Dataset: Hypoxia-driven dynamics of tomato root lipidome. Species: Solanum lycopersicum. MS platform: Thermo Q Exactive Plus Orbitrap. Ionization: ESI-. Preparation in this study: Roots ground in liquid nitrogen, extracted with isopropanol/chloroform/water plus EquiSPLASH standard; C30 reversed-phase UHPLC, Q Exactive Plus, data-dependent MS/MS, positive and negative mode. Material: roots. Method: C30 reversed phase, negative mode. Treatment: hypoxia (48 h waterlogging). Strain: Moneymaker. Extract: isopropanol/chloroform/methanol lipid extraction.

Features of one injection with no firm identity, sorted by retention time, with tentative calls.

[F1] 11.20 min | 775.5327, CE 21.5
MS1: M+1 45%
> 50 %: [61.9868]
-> Ion formula probably C41H77NO10P-. What was isolated is the M+1 isotope of that ion.

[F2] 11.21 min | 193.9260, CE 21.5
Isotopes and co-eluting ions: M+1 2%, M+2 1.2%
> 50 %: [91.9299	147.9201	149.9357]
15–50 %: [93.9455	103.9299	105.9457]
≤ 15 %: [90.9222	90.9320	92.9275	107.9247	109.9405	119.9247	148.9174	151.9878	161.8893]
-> Likely inorganic or metal-containing ion.

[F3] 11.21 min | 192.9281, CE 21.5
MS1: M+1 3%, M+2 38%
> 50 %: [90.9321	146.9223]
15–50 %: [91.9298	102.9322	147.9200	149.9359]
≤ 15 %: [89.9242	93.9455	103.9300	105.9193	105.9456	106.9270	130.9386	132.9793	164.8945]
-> Likely inorganic or metal-containing ion.

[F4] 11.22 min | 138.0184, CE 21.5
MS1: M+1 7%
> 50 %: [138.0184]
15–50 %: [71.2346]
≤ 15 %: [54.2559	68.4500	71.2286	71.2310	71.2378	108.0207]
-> Likely inorganic or metal-containing ion. This scan alone may not settle the call.

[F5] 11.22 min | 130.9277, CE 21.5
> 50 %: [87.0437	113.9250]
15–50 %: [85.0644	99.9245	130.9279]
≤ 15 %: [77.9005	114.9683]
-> Likely inorganic or metal-containing ion. The spectrum may be mixed.

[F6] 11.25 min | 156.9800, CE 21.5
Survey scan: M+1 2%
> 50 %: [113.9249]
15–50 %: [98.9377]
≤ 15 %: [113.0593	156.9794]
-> Likely inorganic or metal-containing ion.

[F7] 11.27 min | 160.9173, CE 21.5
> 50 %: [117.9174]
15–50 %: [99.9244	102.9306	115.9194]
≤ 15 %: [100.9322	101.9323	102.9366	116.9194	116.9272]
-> Likely inorganic or metal-containing ion. The spectrum may be mixed.

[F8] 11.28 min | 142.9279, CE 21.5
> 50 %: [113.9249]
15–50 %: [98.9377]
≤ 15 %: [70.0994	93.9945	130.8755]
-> Likely inorganic or metal-containing ion. This scan alone may not settle the call.
